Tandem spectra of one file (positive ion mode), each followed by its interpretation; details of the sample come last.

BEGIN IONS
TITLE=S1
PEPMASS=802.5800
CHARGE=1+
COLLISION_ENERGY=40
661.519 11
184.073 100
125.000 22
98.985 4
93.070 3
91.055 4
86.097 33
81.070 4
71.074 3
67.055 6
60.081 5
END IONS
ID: By mass alone: 86.097 C5H12N+, 67.055 C5H7+, 60.081 C3H10N+. Retention time: 391 s.

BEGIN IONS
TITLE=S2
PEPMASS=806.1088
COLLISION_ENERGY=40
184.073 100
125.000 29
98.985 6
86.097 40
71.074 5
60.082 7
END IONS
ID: By mass alone: 86.097 C5H12N+, 60.082 C3H10N+. The spectrum may be mixed. Retention time: 383 s.

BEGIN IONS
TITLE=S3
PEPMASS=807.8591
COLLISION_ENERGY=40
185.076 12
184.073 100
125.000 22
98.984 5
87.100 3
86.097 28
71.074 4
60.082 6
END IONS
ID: By mass alone: 86.097 C5H12N+, 60.082 C3H10N+. The spectrum may be mixed. Retention time: 382 s.

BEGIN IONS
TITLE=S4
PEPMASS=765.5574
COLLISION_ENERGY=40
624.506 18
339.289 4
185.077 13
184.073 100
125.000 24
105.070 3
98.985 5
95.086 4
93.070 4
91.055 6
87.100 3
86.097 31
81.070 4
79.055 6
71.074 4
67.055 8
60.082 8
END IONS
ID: A weak lead: PC O-36:6, C44H78NO7P, [M+H]+. The selected precursor is its M+1 isotope peak. The spectrum may be mixed. Retention time: 381 s.

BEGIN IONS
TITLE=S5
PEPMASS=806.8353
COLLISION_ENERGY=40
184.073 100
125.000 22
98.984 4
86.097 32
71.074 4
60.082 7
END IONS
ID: By mass alone: 86.097 C5H12N+, 60.082 C3H10N+. The spectrum may be mixed. Retention time: 380 s.

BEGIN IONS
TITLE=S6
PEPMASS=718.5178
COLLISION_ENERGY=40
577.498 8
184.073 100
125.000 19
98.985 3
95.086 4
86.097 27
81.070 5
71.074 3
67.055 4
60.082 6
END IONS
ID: Ranked ion formulas (unconfirmed): C42H73NO6P+ 0.23. By mass alone: 86.097 C5H12N+, 60.082 C3H10N+. The spectrum may be mixed. Retention time: 388 s.

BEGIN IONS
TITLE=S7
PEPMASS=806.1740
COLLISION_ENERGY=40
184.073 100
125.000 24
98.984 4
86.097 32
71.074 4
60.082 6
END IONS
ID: By mass alone: 86.097 C5H12N+, 60.082 C3H10N+. The spectrum may be mixed. Retention time: 383 s.

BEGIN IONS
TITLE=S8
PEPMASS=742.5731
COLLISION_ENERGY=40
742.575 7 precursor
601.508 22
184.073 100
125.000 21 C2H6O4P+
104.107 4 C5H14NO+
98.985 5 H4O4P+
95.086 5 C7H11+
86.097 34 C5H12N+
81.070 10 C6H9+
79.055 3
71.074 4
67.055 10 C5H7+
60.082 6 C3H10N+
END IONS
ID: Likely the lipid PC O-34:3 (C42H80NO7P, [M+H]+). The spectrum may be mixed. Retention time: 387 s.

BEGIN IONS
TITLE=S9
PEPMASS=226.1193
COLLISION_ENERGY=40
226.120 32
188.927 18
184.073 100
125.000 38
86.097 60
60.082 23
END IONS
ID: Ranked ion formulas (unconfirmed): C8H21NO4P+ 0.15. By mass alone: 86.097 C5H12N+, 60.082 C3H10N+. Retention time: 381 s.

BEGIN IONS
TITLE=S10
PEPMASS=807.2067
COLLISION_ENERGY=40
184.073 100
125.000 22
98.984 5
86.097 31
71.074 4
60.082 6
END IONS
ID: By mass alone: 86.097 C5H12N+, 60.082 C3H10N+. The spectrum may be mixed. Retention time: 382 s.

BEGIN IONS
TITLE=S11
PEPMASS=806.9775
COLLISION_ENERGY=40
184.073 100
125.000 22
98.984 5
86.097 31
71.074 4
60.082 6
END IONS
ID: By mass alone: 86.097 C5H12N+, 60.082 C3H10N+. The spectrum may be mixed. Retention time: 385 s.

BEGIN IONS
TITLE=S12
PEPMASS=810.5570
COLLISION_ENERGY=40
187.081 8
186.077 40 C8H12NO4+
185.077 42
184.073 100
127.004 8
126.003 5
125.000 27 C2H6O4P+
98.984 6 H4O4P+
87.100 14
86.097 41 C5H12N+
71.074 6
60.082 10 C3H10N+
END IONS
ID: Best ion formula, uncertain: C45H81NO9P+. The spectrum may be mixed. Retention time: 380 s.

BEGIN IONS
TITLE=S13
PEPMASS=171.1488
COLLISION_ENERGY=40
171.149 11 precursor
128.143 4 C8H18N+ loss of HNCO
100.112 100 C6H14N+ loss of C3H5NO
89.071 8 C3H9N2O+ loss of C6H10
72.081 8 C4H10N+ loss of C5H9NO
72.045 10 C3H6NO+ loss of C6H13N
55.055 6 C4H7+ loss of C5H12N2O
END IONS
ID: Ion C9H19N2O+, likely [M+H]+ of C9H18N2O; structure open. The spectrum may be mixed. Retention time: 389 s.
Candidates for C9H18N2O [M+H]+, with the chance of each: 2-amino-N-cyclohexylpropanamide, CC(N)C(=O)NC1CCCCC1 0.21; other 0.79

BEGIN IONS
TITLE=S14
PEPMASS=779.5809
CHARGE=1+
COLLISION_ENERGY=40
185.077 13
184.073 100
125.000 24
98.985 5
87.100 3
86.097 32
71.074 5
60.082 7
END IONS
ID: Best ion formula, uncertain: C45H81NO7P+. Retention time: 385 s.

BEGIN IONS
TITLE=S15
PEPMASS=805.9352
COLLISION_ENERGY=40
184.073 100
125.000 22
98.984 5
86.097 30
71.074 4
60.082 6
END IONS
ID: By mass alone: 86.097 C5H12N+, 60.082 C3H10N+. The spectrum may be mixed. Retention time: 382 s.

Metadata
Sample origin: Mus musculus
Mass spectrometer: Thermo Q Exactive Plus Orbitrap
This injection: time: 2 weeks post-surgery; genotype: Fgf21 floxed control (wild type); material: heart; treatment: transverse aortic constriction; method: positive ion mode, reversed phase C18
Title: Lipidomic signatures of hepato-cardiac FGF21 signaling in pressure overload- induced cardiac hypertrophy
